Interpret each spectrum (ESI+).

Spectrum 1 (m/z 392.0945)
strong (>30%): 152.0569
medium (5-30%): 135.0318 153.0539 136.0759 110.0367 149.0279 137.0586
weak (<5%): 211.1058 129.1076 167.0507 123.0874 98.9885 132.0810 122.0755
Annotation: C12H19N5O8P+; most likely C12H18N5O8P as [M+H]+. No structure assigned. RT 1.9 min.
Ranked candidates for C12H18N5O8P [M+H]+: CCOP(=O)(O)OCC1OC(n2cnc3c(=O)[nH]c(N)nc32)C(O)C1O (in silico) (5%) | CCOP(=O)(O)OC1C(CO)OC(n2cnc3c(=O)[nH]c(N)nc32)C1O (4%) | CCC1(n2cnc3c(=O)[nH]c(N)nc32)OC(CO)C(OP(=O)(O)O)C1O (3%) | not listed (88%)
Fragment ions: 152.0569 C5H6N5O+ | 132.0810 C9H10N+

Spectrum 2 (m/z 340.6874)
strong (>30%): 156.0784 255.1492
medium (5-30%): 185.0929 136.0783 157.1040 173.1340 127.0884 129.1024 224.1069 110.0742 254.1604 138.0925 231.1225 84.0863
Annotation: Low-mass fragments fit 129.1024 C6H13N2O+. RT 2.8 min.

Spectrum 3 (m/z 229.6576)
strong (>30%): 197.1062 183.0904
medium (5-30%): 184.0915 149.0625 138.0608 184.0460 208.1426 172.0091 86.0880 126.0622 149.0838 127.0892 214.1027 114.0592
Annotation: No annotation. RT 3.1 min.

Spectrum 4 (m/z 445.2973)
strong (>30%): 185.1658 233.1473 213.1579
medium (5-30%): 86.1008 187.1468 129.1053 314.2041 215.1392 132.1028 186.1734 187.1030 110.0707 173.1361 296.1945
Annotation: Ion formula C21H41N4O6+; adduct and structure open. This scan alone may not settle the call. RT 3.6 min.

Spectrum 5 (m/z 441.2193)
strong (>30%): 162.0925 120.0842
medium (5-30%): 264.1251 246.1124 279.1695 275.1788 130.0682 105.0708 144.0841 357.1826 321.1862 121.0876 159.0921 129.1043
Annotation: Mass differences fit C6H10O5 to 279.1695. Low-mass fragments fit 159.0921 C10H11N2+, 105.0708 C8H9+. RT 4.0 min.

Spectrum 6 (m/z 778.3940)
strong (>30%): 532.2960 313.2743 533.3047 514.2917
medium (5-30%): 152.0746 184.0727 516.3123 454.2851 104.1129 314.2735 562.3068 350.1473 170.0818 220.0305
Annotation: Low-mass fragments fit 170.0818 C8H12NO3+. RT 6.2 min.

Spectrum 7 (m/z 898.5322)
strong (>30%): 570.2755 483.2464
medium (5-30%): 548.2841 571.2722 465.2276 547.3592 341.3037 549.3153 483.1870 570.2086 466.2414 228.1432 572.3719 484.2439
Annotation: Best ion formula, uncertain: C45H82NNaO13P+. This ion alone may not settle the call. RT 7.6 min.

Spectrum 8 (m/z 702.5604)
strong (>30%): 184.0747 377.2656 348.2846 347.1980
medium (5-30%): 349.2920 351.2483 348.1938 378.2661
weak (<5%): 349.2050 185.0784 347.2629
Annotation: Best ion formula, uncertain: C39H78N2O6P+. What was isolated is the M+1 isotope of that ion. RT 7.9 min.

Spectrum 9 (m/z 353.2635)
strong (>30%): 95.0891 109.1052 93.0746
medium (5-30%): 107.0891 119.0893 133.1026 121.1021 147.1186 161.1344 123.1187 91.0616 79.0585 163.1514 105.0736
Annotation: Ion formula C19H38NaO4+; adduct and structure open. This ion alone may not settle the call. Much of the strong signal is not assigned to this ion. RT 8.2 min.

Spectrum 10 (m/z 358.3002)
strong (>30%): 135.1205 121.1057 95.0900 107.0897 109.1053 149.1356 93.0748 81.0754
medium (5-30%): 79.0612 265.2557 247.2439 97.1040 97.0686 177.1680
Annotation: Best ion formula, uncertain: C21H41O4+. What was isolated is the M+1 isotope of that ion. RT 8.2 min.

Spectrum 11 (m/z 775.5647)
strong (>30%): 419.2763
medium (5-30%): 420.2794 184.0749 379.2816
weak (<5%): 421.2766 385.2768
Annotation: Tentatively Met-C16:0, CCCCCCCCCCCCCCCC(=O)NC(CCSC)C(=O)O or a related isomer (C21H41NO3S, [2M+H]+). This ion alone may not settle the call. RT 8.5 min.
Fragment ions: 421.2766 C25H41O3S+

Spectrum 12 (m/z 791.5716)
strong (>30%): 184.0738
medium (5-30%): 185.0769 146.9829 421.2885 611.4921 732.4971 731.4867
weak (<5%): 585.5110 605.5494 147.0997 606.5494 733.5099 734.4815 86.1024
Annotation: Best ion formula, uncertain: C44H82NNaO7P+. Class: Glycerophospholipids. What was isolated is the M+1 isotope of that ion. RT 8.9 min.

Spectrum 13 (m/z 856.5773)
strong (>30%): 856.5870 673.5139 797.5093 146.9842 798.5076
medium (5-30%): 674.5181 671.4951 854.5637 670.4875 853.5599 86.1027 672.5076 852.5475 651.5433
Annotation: Probably PC 40:6, C48H84NO8P, as [M+Na]+. RT 9.4 min.
Fragment ions: 856.5870 C48H84NNaO8P+ precursor | 798.5076 C44H74NNaO8P+ (C4H10 lost) | 797.5093 C45H75NaO8P+ (C3H9N lost) | 146.9842 C4H4O4P+

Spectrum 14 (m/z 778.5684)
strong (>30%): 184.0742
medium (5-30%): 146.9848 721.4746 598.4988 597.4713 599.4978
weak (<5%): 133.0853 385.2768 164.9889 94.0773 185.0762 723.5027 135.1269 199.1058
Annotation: C45H81NO7P+; most likely C45H80NO7P as [M+H]+. No structure assigned. Class: Glycerophospholipids. RT 9.8 min.
Fragment ions: 184.0742 C5H15NO4P+ | 146.9848 C4H4O4P+

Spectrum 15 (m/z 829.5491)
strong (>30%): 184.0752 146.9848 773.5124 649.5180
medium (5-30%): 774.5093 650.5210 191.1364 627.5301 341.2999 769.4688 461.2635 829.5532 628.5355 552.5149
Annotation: Best ion formula, uncertain: C48H79NO8P+. What was isolated is the M+1 isotope of that ion. RT 9.9 min.

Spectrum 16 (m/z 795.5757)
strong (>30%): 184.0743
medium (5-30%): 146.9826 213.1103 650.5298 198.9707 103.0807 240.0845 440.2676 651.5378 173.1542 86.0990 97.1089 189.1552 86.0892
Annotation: Low-mass fragments fit 173.1542 C10H21O2+. RT 9.9 min.

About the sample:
Sample origin: Mus musculus
Instrument: maXis 4G
Sample metadata: treatment: taurocholic acid gavage; material: stomach; extract: methanol-water (7:3)
Data set: Bile acids gavage experiment
Tags: bile acids, mice
